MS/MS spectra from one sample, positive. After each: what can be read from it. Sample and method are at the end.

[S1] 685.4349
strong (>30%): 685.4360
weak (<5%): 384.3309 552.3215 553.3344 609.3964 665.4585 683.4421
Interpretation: Best ion formula, uncertain: C42H63NaO4P+. This ion alone may not settle the call. It comes off at 679 s.

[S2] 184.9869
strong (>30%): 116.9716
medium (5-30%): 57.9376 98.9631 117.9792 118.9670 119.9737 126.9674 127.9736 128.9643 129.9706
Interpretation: Likely inorganic or metal-containing ion. It comes off at 666 s.

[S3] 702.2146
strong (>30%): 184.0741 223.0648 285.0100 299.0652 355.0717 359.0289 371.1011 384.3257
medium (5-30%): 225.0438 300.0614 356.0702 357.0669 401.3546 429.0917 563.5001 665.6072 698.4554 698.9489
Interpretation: Likely siloxane background ion. It comes off at 574 s.

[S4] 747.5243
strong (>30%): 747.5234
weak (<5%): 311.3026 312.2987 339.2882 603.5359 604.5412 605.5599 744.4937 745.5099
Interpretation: Best ion formula, uncertain: C38H76NaO12+. This scan alone may not settle the call. It comes off at 536 s.

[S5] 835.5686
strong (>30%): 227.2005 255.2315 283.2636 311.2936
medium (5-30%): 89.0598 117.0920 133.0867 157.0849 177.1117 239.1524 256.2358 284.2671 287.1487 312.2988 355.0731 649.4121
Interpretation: Fragments with one fitting formula: 89.0598 C4H9O2+. Formula: undetermined. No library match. It comes off at 626 s.

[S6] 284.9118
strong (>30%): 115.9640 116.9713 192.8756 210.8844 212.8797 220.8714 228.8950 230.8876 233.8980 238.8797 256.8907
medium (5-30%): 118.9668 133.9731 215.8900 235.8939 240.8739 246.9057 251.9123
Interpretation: Likely inorganic or metal-containing ion. It comes off at 618 s.

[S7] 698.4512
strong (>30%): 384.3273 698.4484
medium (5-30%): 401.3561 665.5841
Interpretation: Likely siloxane background ion. This scan alone may not settle the call. It comes off at 567 s.

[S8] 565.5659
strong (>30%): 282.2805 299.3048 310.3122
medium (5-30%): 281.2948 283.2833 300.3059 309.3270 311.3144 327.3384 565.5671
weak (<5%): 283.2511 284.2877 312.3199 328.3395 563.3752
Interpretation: [M+H]+ of C36H72N2O2; probably N-[2-(hexadecanoylamino)ethyl]octadecanamide, CCCCCCCCCCCCCCCCCC(=O)NCCNC(=O)CCCCCCCCCCCCCCC or a near isomer. Class: Fatty Acyls. It comes off at 561 s.
Candidates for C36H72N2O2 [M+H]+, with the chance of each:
- N-[2-(hexadecanoylamino)ethyl]octadecanamide, CCCCCCCCCCCCCCCCCC(=O)NCCNC(=O)CCCCCCCCCCCCCCC (73%)
- other (27%)
Annotated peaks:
- 281.2948 C18H37N2+
- 282.2805 C18H36NO+
- 299.3048 C18H39N2O+
- 309.3270 C20H41N2+
- 310.3122 C20H40NO+
- 327.3384 C20H43N2O+
- 565.5671 precursor

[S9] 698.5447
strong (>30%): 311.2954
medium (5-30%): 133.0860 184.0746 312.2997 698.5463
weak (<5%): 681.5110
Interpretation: Tentatively CCCCCCCCCCCCCCCCCC(=O)OCCOCCOCCOCCOCCOCCOCCOCCOCCO or a related isomer (C36H72O11, [M+NH4]+). It comes off at 538 s.
Candidates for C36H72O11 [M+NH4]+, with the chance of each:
- CCCCCCCCCCCCCCCCCC(=O)OCCOCCOCCOCCOCCOCCOCCOCCOCCO (52%)
- other (48%)
Annotated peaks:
- 184.0746 C12H10NO+
- 311.2954 C20H39O2+
- 698.5463 precursor

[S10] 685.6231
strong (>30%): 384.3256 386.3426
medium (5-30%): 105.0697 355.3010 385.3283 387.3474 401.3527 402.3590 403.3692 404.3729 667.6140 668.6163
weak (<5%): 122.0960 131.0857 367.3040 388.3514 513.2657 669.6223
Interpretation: Best ion formula, uncertain: C44H81N2O3+. It comes off at 634 s.
Candidates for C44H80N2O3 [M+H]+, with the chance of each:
- CCCCCCCCCCCCCCCCCC(=O)NCc1cccc(CNC(=O)CCCCCCCCCCC(O)CCCCCC)c1 (26%)
- other (74%)
Annotated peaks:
- 105.0697 C8H9+
- 355.3010 C25H39O+
- 384.3256 C26H42NO+
- 386.3426 C26H44NO+
- 401.3527 C26H45N2O+
- 403.3692 C26H47N2O+
- 667.6140 C44H79N2O2+ (H2O lost)

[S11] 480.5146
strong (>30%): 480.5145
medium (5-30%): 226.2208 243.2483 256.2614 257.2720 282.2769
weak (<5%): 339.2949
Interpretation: Best ion formula, uncertain: C32H66NO+. It comes off at 599 s.

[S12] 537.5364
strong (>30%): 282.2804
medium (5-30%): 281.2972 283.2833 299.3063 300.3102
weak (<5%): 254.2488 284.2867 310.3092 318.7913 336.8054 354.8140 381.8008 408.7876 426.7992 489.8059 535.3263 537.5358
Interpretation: Tentatively N-[2-(hexadecanoylamino)ethyl]hexadecanamide, CCCCCCCCCCCCCCCC(=O)NCCNC(=O)CCCCCCCCCCCCCCC or a related isomer (C34H68N2O2, [M+H]+). Class: Fatty Acyls. This scan alone may not settle the call. It comes off at 678 s.
Candidates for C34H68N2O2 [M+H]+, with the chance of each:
- N-[2-(hexadecanoylamino)ethyl]hexadecanamide, CCCCCCCCCCCCCCCC(=O)NCCNC(=O)CCCCCCCCCCCCCCC (60%)
- other (40%)
Annotated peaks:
- 282.2804 C18H36NO+
- 299.3063 C18H39N2O+
- 537.5358 precursor

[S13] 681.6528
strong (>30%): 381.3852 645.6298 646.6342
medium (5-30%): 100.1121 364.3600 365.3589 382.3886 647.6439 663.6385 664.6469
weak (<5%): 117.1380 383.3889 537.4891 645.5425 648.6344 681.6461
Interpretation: Tentatively CCCCCCC(O)CCCCCCCCCCC(=O)NCCCCCCNC(=O)CCCCCCCCCCC(O)CCCCCC or a related isomer (C42H84N2O4, [M+H]+). Class: Fatty Acyls. It comes off at 547 s.
Candidates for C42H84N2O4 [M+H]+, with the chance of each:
- CCCCCCC(O)CCCCCCCCCCC(=O)NCCCCCCNC(=O)CCCCCCCCCCC(O)CCCCCC (51%)
- CCCCCCCCC(O)CCCCCCCCC(=O)NCCCCCCNC(=O)CCCCCCCCC(O)CCCCCCCC (4%)
- other (45%)
Annotated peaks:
- 100.1121 C6H14N+
- 117.1380 C6H17N2+
- 381.3852 C24H49N2O+
- 645.6298 C42H81N2O2+ (2 H2O lost)
- 663.6385 C42H83N2O3+ (H2O lost)
- 681.6461 precursor

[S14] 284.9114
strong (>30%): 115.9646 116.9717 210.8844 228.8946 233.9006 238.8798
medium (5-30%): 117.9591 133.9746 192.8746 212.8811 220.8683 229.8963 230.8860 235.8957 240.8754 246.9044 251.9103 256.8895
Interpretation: Likely inorganic or metal-containing ion. It comes off at 652 s.

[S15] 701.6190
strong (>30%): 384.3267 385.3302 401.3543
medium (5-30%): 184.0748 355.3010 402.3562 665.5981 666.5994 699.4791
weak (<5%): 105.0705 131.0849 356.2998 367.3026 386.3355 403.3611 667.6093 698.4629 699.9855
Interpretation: Best ion formula, uncertain: C44H81N2O4+. Class: Fatty Acyls. It comes off at 546 s.
Candidates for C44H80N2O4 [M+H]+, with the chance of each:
- CCCCCCC(O)CCCCCCCCCCC(=O)NCc1cccc(CNC(=O)CCCCCCCCCCC(O)CCCCCC)c1 (28%)
- CCCCCCC(O)CCCCCCCCCCC(=O)NCc1ccc(CNC(=O)CCCCCCCCCCC(O)CCCCCC)cc1 (17%)
- CCCCCCCC(O)CCCCCCCCCC(=O)NCc1cccc(CNC(=O)CCCCCCCCCC(O)CCCCCCC)c1 (3%)
- other (52%)
Annotated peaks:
- 131.0849 C10H11+
- 184.0748 C12H10NO+
- 355.3010 C25H39O+
- 384.3267 C26H42NO+
- 401.3543 C26H45N2O+
- 665.5981 C44H77N2O2+ (2 H2O lost)

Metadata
Sample origin: Leptospira
Instrument: maXis
Method: C18 LC-MS/MS positive mode, maXis
Strain: Paris
Medium: minimal medium
Study: Leptospira-media-test
Keywords: Leptospira media
